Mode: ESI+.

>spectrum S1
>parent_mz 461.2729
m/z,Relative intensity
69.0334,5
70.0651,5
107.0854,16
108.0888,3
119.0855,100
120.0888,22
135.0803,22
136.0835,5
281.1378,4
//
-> Tentative composition C26H38NO6+. The selected precursor is its M+1 isotope peak. RT 6.8 min.

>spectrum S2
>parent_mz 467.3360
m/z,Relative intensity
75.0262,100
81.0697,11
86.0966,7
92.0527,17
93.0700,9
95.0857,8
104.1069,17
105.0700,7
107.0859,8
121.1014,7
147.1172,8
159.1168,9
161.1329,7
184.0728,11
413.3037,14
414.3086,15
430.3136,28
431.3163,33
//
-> Tentative composition C27H47O6+. This ion alone may not settle the call. Some main peaks are unassigned, so the spectrum may be mixed. RT 7.0 min.

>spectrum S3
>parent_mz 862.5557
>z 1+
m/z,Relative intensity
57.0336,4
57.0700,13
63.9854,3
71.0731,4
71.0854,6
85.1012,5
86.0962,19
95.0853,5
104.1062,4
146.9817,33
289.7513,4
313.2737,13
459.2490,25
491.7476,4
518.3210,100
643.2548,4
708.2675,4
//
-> Small ions: 95.0853 C7H11+, 86.0962 C5H12N+, 71.0854 C5H11+, 57.0700 C4H9+. Formula: undetermined. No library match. RT 7.5 min.

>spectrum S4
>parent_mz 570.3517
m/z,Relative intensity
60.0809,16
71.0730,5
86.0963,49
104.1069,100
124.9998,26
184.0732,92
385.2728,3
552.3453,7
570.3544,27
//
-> Likely formula C30H52NO7P ([M+H]+, ion C30H53NO7P+). Likely class: Glycerophospholipids. RT 7.6 min.
Peak formulas, by exact mass: 570.3544 = precursor; 552.3453 = C30H51NO6P+ (loss of H2O); 184.0732 = C5H15NO4P+; 124.9998 = C2H6O4P+; 104.1069 = C5H14NO+; 86.0963 = C5H12N+; 60.0809 = C3H10N+

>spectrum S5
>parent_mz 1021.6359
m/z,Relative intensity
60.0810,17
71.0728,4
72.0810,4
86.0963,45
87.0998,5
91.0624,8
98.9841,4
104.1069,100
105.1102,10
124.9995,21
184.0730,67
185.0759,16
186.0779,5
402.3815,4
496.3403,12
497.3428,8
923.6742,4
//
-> Small ions: 104.1069 C5H14NO+, 86.0963 C5H12N+, 60.0810 C3H10N+. Formula: undetermined. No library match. RT 7.6 min.

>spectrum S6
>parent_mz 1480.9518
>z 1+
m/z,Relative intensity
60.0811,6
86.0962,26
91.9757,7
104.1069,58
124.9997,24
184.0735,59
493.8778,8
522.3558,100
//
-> Small ions: 104.1069 C5H14NO+, 86.0962 C5H12N+, 60.0811 C3H10N+. Formula: undetermined. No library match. RT 7.8 min.

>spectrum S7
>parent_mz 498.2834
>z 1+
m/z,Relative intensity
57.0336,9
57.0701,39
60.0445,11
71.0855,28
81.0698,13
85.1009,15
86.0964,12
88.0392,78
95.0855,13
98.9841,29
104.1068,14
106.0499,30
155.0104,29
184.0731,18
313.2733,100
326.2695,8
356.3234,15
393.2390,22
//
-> A weak lead: LPS 16:0, C22H44NO9P, [M+H]+. RT 8.5 min.
Peak formulas, by exact mass: 393.2390 = C19H38O6P+; 326.2695 = C19H36NO3+; 313.2733 = C19H37O3+; 184.0731 = C5H15NO4P+; 155.0104 = C3H8O5P+; 106.0499 = C3H8NO3+; 104.1068 = C5H14NO+; 98.9841 = H4O4P+; 95.0855 = C7H11+; 88.0392 = C3H6NO2+; 86.0964 = C5H12N+; 85.1009 = C6H13+; 81.0698 = C6H9+; 71.0855 = C5H11+; 60.0445 = C2H6NO+; 57.0701 = C4H9+; 57.0336 = C3H5O+

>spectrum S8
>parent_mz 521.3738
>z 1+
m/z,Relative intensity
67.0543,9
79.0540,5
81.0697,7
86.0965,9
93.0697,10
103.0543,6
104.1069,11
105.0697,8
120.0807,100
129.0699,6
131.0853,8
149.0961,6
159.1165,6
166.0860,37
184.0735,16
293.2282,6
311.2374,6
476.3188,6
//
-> Small ions: 159.1165 C12H15+, 149.0961 C10H13O+, 131.0853 C10H11+, 129.0699 C10H9+, 120.0807 C8H10N+, 105.0697 C8H9+, 104.1069 C5H14NO+, 103.0543 C8H7+, 93.0697 C7H9+, 86.0965 C5H12N+, 81.0697 C6H9+, 79.0540 C6H7+, 67.0543 C5H7+. Candidate ion formulas, none certain: C33H49N2O3+, score 0.12. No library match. RT 8.5 min.

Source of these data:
Sample origin: Mus musculus
Instrument: Q Exactive
Sample: genotype: Baat knockout; extract: 70% methanol; material: duodenum
Title: BAAT knockout mouse metabolome
Repository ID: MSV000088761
